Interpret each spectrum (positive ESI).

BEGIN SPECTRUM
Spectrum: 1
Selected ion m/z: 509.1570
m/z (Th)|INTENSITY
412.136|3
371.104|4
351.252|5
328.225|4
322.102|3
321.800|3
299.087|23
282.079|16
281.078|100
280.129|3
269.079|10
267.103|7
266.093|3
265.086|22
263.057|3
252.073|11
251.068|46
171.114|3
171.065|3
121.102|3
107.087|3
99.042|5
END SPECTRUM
Reads as metal adduct ion. (p = 0.57). RT = 5.4 min

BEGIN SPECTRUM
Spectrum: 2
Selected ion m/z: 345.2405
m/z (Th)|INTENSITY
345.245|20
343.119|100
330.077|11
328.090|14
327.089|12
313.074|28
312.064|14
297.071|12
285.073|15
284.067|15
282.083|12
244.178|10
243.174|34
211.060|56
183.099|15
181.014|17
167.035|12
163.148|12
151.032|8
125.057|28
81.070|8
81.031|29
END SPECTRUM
Ion formula C20H34NaO3+; adduct and structure open. This scan alone may not settle the call. Much of the strong signal is not assigned to this ion. RT = 5.5 min

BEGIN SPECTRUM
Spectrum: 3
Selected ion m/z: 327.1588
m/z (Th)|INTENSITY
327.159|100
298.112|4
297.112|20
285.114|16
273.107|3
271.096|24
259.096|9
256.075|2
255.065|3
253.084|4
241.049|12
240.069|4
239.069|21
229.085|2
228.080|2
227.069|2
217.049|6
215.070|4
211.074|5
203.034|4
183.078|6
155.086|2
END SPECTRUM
Likely formula C20H22O4 ([M+H]+, ion C20H23O4+). RT = 5.4 min

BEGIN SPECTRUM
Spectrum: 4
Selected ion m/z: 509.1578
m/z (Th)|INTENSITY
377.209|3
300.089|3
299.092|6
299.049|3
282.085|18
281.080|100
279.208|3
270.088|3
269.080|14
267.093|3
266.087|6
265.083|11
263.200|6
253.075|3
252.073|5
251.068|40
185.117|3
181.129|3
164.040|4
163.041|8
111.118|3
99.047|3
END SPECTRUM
Likely formula C29H26O7 ([M+Na]+, ion C29H26NaO7+). This scan alone may not settle the call. (p = 0.86). RT = 5.5 min.
Peaks:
- 251.068: C14H12NaO3+
- 265.083: C15H14NaO3+
- 269.080: C16H13O4+
- 281.080: C17H13O4+
- 299.092: C17H15O5+

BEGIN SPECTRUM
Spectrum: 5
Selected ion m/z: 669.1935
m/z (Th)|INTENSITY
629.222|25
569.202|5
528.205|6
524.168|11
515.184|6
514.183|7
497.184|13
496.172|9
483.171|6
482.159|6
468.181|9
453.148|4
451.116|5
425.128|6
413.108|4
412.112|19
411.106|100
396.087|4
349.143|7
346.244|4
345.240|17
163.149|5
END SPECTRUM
Tentative composition C34H33N6O5S2+. This scan alone may not settle the call. (p = 0.68). RT = 5.4 min.
Peaks:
- 163.149: C12H19+
- 349.143: C22H21O4+
- 569.202: C32H33N4O2S2+ loss of C2N2O3

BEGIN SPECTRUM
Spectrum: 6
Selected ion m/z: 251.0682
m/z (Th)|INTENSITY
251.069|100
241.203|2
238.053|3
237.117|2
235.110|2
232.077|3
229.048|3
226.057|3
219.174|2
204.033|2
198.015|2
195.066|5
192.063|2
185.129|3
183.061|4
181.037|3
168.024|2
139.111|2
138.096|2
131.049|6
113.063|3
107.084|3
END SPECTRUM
Tentative composition C14H12NaO3+. RT = 5.4 min

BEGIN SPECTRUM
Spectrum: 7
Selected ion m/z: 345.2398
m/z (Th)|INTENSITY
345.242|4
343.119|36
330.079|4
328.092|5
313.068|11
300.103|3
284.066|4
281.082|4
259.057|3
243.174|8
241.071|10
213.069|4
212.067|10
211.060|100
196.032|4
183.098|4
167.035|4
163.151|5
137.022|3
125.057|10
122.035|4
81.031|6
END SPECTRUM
Ion formula C20H34NaO3+; adduct and structure open. This scan alone may not settle the call. Much of the strong signal is not assigned to this ion. RT = 5.4 min

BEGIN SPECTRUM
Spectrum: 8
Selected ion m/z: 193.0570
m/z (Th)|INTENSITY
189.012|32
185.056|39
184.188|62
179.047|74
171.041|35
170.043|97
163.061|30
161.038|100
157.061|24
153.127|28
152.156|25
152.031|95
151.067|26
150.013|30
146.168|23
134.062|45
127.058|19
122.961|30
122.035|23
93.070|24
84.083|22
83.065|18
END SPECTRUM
Fragments with one fitting formula: 157.061 C6H9N2O3+. RT = 5.4 min

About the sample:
Organism or sample type: Citrus sinensis
Acquired on: maXis 4G
Preparation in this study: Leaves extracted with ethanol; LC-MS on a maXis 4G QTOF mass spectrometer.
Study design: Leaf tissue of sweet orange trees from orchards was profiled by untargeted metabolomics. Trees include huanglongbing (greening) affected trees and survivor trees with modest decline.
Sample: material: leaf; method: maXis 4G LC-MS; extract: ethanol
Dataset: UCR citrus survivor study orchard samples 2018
